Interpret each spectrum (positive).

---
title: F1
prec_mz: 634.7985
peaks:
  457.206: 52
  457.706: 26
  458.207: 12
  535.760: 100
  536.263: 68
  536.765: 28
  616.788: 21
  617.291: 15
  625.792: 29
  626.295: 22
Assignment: Mass differences fit H2O to 616.788. RT = 231 s

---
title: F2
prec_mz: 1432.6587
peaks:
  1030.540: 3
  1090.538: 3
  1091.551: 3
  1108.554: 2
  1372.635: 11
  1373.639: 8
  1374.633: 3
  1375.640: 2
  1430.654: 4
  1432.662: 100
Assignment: Mass differences fit C2H4O2 to 1372.635, C12H20O10 to 1108.554. RT = 234 s

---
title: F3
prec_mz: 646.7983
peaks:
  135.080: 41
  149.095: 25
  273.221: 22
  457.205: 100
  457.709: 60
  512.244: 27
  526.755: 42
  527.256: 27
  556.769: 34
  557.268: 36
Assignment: No annotation. RT = 237 s

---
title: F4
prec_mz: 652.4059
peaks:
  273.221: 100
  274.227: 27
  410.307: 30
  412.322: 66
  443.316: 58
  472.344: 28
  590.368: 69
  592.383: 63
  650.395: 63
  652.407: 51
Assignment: Best ion formula, uncertain: C35H58NO10+. (p = 0.59). RT = 237 s.
Assigned peaks: 273.221 C19H29O+ | 410.307 C27H40NO2+ | 412.322 C27H42NO2+ | 443.316 C28H43O4+ | 472.344 C29H46NO4+ | 590.368 C33H52NO8+ loss of C2H6O2 | 592.383 C33H54NO8+ loss of C2H4O2 | 652.407 precursor

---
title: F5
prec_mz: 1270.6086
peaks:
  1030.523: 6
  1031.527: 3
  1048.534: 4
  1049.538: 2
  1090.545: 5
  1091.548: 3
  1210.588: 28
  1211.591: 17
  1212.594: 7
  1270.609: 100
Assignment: Ion C58H96NO29+, likely [M+H]+ of C58H95NO29; structure open. (p = 0.89). RT = 240 s.
Ranked candidates for C58H95NO29 [M+H]+: Esculeoside A, CC(=O)OC1CC(COC2OC(CO)C(O)C(O)C2O)CNC12OC1CC3C4CCC5CC(OC6OC(CO)C(OC7OC(CO)C(O)C(OC8OCC(O)C(O)C8O)C7OC7OC(CO)C(O)C(O)C7O)C(O)C6O)CCC5(C)C4CCC3(C)C1C2C 47% | CC(=O)OC1C(OC2OC(CO)C(O)C(O)C2O)C(C)CNC12OC1CC3C4CCC5CC(OC6OC(CO)C(OC7OC(CO)C(O)C(OC8OCC(O)C(O)C8O)C7OC7OC(CO)C(O)C(O)C7O)C(O)C6O)CCC5(C)C4CCC3(C)C1C2C 9% | CC(=O)OC1CC(COC2OC(CO)C(O)C(O)C2O)CNC12OC1CC3C4CCC5CC(OC6OC(CO)C(OC7OC(CO)C(OC8OCC(O)C(O)C8O)C(O)C7OC7OC(CO)C(O)C(O)C7O)C(O)C6O)CCC5(C)C4CCC3(C)C1C2C 9% | CC(=O)OC1CC(COC2OC(CO)C(O)C(O)C2O)CNC12OC1CC3C4CCC5CC(OC6OC(CO)C(OC7OC(CO)C(O)C(O)C7OC7OC(CO)C(O)C(OC8OCC(O)C(O)C8O)C7O)C(O)C6O)CCC5(C)C4CCC3(C)C1C2C 6% | other 29%
Assigned peaks: 1031.527 C47H83O24+ | 1049.538 C47H85O25+ | 1210.588 C56H92NO27+ loss of C2H4O2 | 1211.591 C56H93NO27+• | 1270.609 precursor

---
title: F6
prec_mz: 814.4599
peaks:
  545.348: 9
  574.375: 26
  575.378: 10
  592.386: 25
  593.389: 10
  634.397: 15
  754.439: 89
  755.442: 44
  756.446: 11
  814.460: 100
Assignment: Mass differences fit C2H4O2 to 754.439, C6H12O6 to 634.397. RT = 240 s

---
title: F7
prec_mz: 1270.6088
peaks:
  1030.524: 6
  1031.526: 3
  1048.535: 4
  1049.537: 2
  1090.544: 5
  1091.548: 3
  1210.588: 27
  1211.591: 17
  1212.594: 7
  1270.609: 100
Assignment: Ion C58H96NO29+, likely [M+H]+ of C58H95NO29; structure open. (p = 0.89). RT = 241 s.
Ranked candidates for C58H95NO29 [M+H]+: Esculeoside A, CC(=O)OC1CC(COC2OC(CO)C(O)C(O)C2O)CNC12OC1CC3C4CCC5CC(OC6OC(CO)C(OC7OC(CO)C(O)C(OC8OCC(O)C(O)C8O)C7OC7OC(CO)C(O)C(O)C7O)C(O)C6O)CCC5(C)C4CCC3(C)C1C2C 47% | CC(=O)OC1C(OC2OC(CO)C(O)C(O)C2O)C(C)CNC12OC1CC3C4CCC5CC(OC6OC(CO)C(OC7OC(CO)C(O)C(OC8OCC(O)C(O)C8O)C7OC7OC(CO)C(O)C(O)C7O)C(O)C6O)CCC5(C)C4CCC3(C)C1C2C 9% | CC(=O)OC1CC(COC2OC(CO)C(O)C(O)C2O)CNC12OC1CC3C4CCC5CC(OC6OC(CO)C(OC7OC(CO)C(OC8OCC(O)C(O)C8O)C(O)C7OC7OC(CO)C(O)C(O)C7O)C(O)C6O)CCC5(C)C4CCC3(C)C1C2C 9% | CC(=O)OC1CC(COC2OC(CO)C(O)C(O)C2O)CNC12OC1CC3C4CCC5CC(OC6OC(CO)C(OC7OC(CO)C(O)C(O)C7OC7OC(CO)C(O)C(OC8OCC(O)C(O)C8O)C7O)C(O)C6O)CCC5(C)C4CCC3(C)C1C2C 6% | other 29%
Assigned peaks: 1049.537 C47H85O25+ | 1090.544 C52H84NO23+ | 1210.588 C56H92NO27+ loss of C2H4O2 | 1211.591 C56H93NO27+• | 1270.609 precursor

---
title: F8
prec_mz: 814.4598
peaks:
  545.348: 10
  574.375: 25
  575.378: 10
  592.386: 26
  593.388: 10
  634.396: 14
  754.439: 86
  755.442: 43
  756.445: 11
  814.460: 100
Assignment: Mass differences fit C2H4O2 to 754.439, C6H12O6 to 634.396. RT = 242 s

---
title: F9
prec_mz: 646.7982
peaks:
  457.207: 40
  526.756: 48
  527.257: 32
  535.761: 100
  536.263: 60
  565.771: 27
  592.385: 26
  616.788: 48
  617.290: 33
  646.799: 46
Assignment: Mass differences fit CH2O to 616.788. RT = 242 s

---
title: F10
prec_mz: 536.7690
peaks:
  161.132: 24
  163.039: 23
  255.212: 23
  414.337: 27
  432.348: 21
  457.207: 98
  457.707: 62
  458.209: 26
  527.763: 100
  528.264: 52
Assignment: Small ions: 161.132 C12H17+. RT = 245 s

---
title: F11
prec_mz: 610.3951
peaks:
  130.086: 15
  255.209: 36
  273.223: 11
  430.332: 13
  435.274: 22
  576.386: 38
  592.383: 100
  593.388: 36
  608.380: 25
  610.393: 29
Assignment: Ion C33H56NO9+, likely [M+H]+ of C33H55NO9; structure open. (p = 0.89). RT = 248 s.
Ranked candidates for C33H55NO9 [M+H]+: CC1C2C(CC3C4CCC5CC(OC6OC(CO)C(O)C(O)C6O)CCC5(C)C4CCC32C)OC12NCC(CO)CC2O (in silico) 18% | other 82%
Assigned peaks: 130.086 C6H12NO2+ | 255.209 C19H27+ | 430.332 C27H44NO3+ | 435.274 C25H39O6+ | 592.383 C33H54NO8+ loss of H2O | 610.393 precursor

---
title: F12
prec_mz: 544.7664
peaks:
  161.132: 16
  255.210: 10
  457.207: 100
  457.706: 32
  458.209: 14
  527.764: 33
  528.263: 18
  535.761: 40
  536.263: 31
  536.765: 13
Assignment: Small ions: 161.132 C12H17+. RT = 248 s

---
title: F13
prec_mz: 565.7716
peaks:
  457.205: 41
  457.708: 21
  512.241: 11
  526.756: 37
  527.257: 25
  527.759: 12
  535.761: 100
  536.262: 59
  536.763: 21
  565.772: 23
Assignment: Mass differences fit CH2O to 535.761. RT = 253 s

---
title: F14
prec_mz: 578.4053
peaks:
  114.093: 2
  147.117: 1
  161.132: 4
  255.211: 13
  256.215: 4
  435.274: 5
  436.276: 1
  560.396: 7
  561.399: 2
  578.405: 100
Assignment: Likely CC1CCC2(NC1)OC1CC3C4CCC5CC(OC6OC(CO)C(O)C(O)C6O)CCC5(C)C4CCC3(C)C1C2C or a close isomer (C33H55NO7, [M+H]+). (p = 0.71). RT = 255 s.
Ranked candidates for C33H55NO7 [M+H]+: CC1CCC2(NC1)OC1CC3C4CCC5CC(OC6OC(CO)C(O)C(O)C6O)CCC5(C)C4CCC3(C)C1C2C 71% | other 29%
Assigned peaks: 147.117 C11H15+ | 161.132 C12H17+ | 255.211 C19H27+ | 435.274 C25H39O6+ | 560.396 C33H54NO6+ loss of H2O | 578.405 precursor

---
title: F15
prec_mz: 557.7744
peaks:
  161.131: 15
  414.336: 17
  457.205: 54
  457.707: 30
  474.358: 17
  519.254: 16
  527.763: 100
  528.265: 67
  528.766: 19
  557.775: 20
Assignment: Mass differences fit CH2O to 527.763. RT = 258 s

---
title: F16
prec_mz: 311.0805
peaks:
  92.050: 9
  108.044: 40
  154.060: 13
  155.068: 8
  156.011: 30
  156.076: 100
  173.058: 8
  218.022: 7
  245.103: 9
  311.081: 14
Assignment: Likely Sulfadimethoxine, COc1cc(NS(=O)(=O)c2ccc(N)cc2)nc(OC)n1 (C12H14N4O4S, [M+H]+). Class: Benzene and substituted derivatives. (p = 0.78). RT = 261 s.
Ranked candidates for C12H14N4O4S [M+H]+: Sulfadimethoxine, COc1cc(NS(=O)(=O)c2ccc(N)cc2)nc(OC)n1 78% | sulphamoprine, COc1cc(OC)nc(NS(=O)(=O)c2ccc(N)cc2)n1 9% | Sulfadoxine, COc1ncnc(NS(=O)(=O)c2ccc(N)cc2)c1OC 5% | other 8%
Assigned peaks: 92.050 C6H6N+ | 108.044 C6H6NO+ | 154.060 C6H8N3O2+ | 156.011 C6H6NO2S+ | 156.076 C6H10N3O2+ | 218.022 C6H8N3O4S+ loss of C6H7N | 245.103 C12H13N4O2+ loss of H2O2S | 311.081 precursor

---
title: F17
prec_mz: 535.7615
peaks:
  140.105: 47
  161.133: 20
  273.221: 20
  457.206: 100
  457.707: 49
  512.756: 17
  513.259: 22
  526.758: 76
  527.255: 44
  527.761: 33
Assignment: Small ions: 161.133 C12H17+. RT = 262 s

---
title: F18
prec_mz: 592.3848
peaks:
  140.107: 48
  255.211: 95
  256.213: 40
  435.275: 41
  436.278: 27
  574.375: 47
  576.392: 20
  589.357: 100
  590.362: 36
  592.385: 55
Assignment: Ion C33H54NO8+, likely [M+H]+ of C33H53NO8; structure open. RT = 267 s

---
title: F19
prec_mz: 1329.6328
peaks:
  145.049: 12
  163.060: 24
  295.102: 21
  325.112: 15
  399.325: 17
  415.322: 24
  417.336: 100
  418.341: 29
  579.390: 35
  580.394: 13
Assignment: Best ion formula, uncertain: C61H101O31+. (p = 0.53). RT = 267 s.
Assigned peaks: 145.049 C6H9O4+ | 163.060 C6H11O5+ | 295.102 C11H19O9+ | 325.112 C12H21O10+ | 399.325 C27H43O2+ | 415.322 C27H43O3+ | 417.336 C27H45O3+

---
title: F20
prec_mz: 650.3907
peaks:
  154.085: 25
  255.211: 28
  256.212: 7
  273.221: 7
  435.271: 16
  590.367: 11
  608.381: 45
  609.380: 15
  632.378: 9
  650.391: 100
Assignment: Best ion formula, uncertain: C35H56NO10+. (p = 0.74). RT = 271 s.
Assigned peaks: 154.085 C8H12NO2+ | 255.211 C19H27+ | 273.221 C19H29O+ | 435.271 C25H39O6+ | 590.367 C33H52NO8+ loss of C2H4O2 | 608.381 C33H54NO9+ loss of C2H2O | 632.378 C35H54NO9+ loss of H2O | 650.391 precursor

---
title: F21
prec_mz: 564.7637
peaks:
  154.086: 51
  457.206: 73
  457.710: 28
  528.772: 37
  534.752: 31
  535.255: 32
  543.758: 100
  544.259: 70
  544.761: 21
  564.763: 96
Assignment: Mass differences fit CH2O to 534.752. RT = 272 s

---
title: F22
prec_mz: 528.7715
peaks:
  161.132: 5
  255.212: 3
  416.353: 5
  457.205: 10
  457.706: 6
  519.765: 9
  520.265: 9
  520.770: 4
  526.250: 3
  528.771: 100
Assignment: Small ions: 161.132 C12H17+. RT = 272 s

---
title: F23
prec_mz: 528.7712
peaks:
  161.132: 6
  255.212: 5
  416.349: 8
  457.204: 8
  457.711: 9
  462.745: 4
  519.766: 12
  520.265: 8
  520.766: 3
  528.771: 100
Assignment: Small ions: 161.132 C12H17+. RT = 274 s

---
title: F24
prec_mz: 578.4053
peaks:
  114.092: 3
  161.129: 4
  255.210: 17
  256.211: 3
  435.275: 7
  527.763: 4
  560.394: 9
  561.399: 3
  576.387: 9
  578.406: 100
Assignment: Tentatively CC1CCC2(NC1)OC1CC3C4CCC5CC(OC6OC(CO)C(O)C(O)C6O)CCC5(C)C4CCC3(C)C1C2C or a related isomer (C33H55NO7, [M+H]+). (p = 0.69). RT = 274 s.
Ranked candidates for C33H55NO7 [M+H]+: CC1CCC2(NC1)OC1CC3C4CCC5CC(OC6OC(CO)C(O)C(O)C6O)CCC5(C)C4CCC3(C)C1C2C 69% | other 31%
Assigned peaks: 114.092 C6H12NO+ | 255.210 C19H27+ | 435.275 C25H39O6+ | 560.394 C33H54NO6+ loss of H2O | 578.406 precursor

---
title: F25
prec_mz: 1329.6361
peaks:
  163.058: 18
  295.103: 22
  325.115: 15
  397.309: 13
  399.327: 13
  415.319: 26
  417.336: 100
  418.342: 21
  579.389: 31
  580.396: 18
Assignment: Best ion formula, uncertain: C61H101O31+. (p = 0.53). RT = 283 s.
Assigned peaks: 295.103 C11H19O9+ | 397.309 C27H41O2+ | 399.327 C27H43O2+ | 415.319 C27H43O3+ | 417.336 C27H45O3+ | 418.342 C27H46O3+•

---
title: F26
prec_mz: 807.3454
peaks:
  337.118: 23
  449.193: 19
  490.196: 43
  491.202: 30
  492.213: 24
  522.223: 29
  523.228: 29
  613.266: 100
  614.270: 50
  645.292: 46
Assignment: Tentatively C=CC1=C(C)C(Cc2[nH]c(C3c4[nH]c(Cc5[nH]c(C=O)c(C)c5CCOC5OC(CO)C(O)C(O)C5O)c(C)c4C(=O)C3C(=O)OC)c(CCC(=O)O)c2C)NC1=O or a related isomer (C41H50N4O13, [M+H]+). Class: Tetrapyrroles and derivatives. (p = 0.50). RT = 285 s.
Ranked candidates for C41H50N4O13 [M+H]+: C=CC1=C(C)C(Cc2[nH]c(C3c4[nH]c(Cc5[nH]c(C=O)c(C)c5CCOC5OC(CO)C(O)C(O)C5O)c(C)c4C(=O)C3C(=O)OC)c(CCC(=O)O)c2C)NC1=O 50% | other 50%
Assigned peaks: 490.196 C27H28N3O6+ | 491.202 C24H31N2O9+ | 492.213 C27H30N3O6+ | 522.223 C28H32N3O7+ | 523.228 C25H35N2O10+ | 645.292 C35H41N4O8+

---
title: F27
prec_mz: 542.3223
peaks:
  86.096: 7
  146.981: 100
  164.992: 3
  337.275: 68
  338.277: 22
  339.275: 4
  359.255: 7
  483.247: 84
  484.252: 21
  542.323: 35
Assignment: Ion C26H50NNaO7P+, likely [M+Na]+ of C26H50NO7P; structure open. (p = 1.00). RT = 401 s.
Assigned peaks: 86.096 C5H12N+ | 146.981 C2H5NaO4P+ | 337.275 C21H37O3+ | 359.255 C21H36NaO3+ | 483.247 C23H41NaO7P+ loss of C3H9N | 542.323 precursor

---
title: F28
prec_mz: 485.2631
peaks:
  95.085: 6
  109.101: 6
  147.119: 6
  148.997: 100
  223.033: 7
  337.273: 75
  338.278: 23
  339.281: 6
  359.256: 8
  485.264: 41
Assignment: Tentatively CCCCCC=CCC=CCCCCCCCC(=O)OCC(O)COP(=O)(O)OCC or a related isomer (C23H43O7P, [M+Na]+). Class: Glycerophospholipids. (p = 0.52). RT = 442 s.
Ranked candidates for C23H43O7P [M+Na]+: CCCCCC=CCC=CCCCCCCCC(=O)OCC(O)COP(=O)(O)OCC 35% | CCCCCC=CCC=CCCCCCCCC(=O)OCC(O)COP(=O)(OC)OC (in silico) 7% | other 58%
Assigned peaks: 95.085 C7H11+ | 109.101 C8H13+ | 148.997 C2H7NaO4P+ | 223.033 C5H13NaO6P+ | 337.273 C21H37O3+ | 359.256 C21H36NaO3+ | 485.264 precursor

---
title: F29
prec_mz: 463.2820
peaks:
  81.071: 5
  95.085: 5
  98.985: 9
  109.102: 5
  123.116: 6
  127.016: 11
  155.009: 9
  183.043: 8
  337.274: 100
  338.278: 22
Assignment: Tentatively CCCCCC=CCC=CCCCCCCCC(=O)OCC(O)COP(=O)(O)OCC or a related isomer (C23H43O7P, [M+H]+). (p = 0.53). RT = 442 s.
Ranked candidates for C23H43O7P [M+H]+: CCCCCC=CCC=CCCCCCCCC(=O)OCC(O)COP(=O)(O)OCC 41% | CCCCCC=CCC=CCCCCCCCC(=O)OC(CO)COP(=O)(O)OCC (in silico) 5% | other 54%
Assigned peaks: 81.071 C6H9+ | 95.085 C7H11+ | 98.985 H4O4P+ | 109.102 C8H13+ | 123.116 C9H15+ | 127.016 C2H8O4P+ | 183.043 C12H7O2+ | 337.274 C21H37O3+

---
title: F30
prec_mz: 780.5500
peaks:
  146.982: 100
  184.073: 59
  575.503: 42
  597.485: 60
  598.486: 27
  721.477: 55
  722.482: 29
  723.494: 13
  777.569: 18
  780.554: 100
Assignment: Tentatively the lipid PC 34:2 (C42H80NO8P, [M+Na]+). (p = 0.51). RT = 585 s.
Assigned peaks: 146.982 C2H5NaO4P+ | 721.477 C39H71NaO8P+ loss of C3H9N | 722.482 C39H72NaO8P+• | 723.494 C39H73NaO8P+ loss of C3H7N

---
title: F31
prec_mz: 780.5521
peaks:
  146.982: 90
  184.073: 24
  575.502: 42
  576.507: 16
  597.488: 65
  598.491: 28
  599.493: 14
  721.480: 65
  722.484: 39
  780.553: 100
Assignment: Tentatively the lipid PC 34:2 (C42H80NO8P, [M+Na]+). (p = 0.52). RT = 590 s.
Assigned peaks: 146.982 C2H5NaO4P+ | 721.480 C39H71NaO8P+ loss of C3H9N | 722.484 C39H72NaO8P+• | 780.553 precursor

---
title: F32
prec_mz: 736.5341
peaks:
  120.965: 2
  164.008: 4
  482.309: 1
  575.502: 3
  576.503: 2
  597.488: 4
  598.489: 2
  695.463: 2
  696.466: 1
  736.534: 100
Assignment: Tentatively the lipid HexCer 34:2;O3 (C40H75NO9, [M+Na]+). Another ion of the same compound would help confirm this. (p = 0.91). RT = 593 s.
Assigned peaks: 164.008 C6H5NaO4+• | 598.489 C37H67NaO4+• | 736.534 precursor

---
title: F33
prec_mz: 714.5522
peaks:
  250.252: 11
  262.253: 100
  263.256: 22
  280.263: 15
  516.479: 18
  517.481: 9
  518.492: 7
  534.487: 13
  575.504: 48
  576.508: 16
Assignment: Tentatively the lipid HexCer 34:2;O3 (C40H75NO9, [M+H]+). (p = 0.54). RT = 597 s.
Assigned peaks: 250.252 C17H32N+ | 262.253 C18H32N+ | 280.263 C18H34NO+ | 516.479 C34H62NO2+ | 517.481 C31H65O5+ | 518.492 C34H64NO2+ | 534.487 C34H64NO3+ | 575.504 C37H67O4+

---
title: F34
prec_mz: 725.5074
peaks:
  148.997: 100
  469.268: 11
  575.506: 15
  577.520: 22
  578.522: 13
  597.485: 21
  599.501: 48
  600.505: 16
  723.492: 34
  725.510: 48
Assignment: Ion C39H75NaO8P+, likely [M+Na]+ of C39H75O8P; structure open. (p = 0.97). RT = 601 s.
Ranked candidates for C39H75O8P [M+Na]+: 1-palmitoyl-2-oleoyl-glycero-3-phosphoethanol, CCCCCCCCC=CCCCCCCCC(=O)OC(COC(=O)CCCCCCCCCCCCCCC)COP(=O)(O)OCC 30% | CCCCCCCCC=CCCCCCCCC(=O)OCC(COP(=O)(O)OCC)OC(=O)CCCCCCCCCCCCCCC 11% | other 59%
Assigned peaks: 148.997 C2H7NaO4P+ | 469.268 C23H43NaO6P+ | 575.506 C37H67O4+ | 577.520 C37H69O4+ | 599.501 C37H68NaO4+ | 725.510 precursor

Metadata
Source given for the study: food metagenome
MS platform: maXis
Extract: ethanol
Time: Day 3
Material: tomato
Method: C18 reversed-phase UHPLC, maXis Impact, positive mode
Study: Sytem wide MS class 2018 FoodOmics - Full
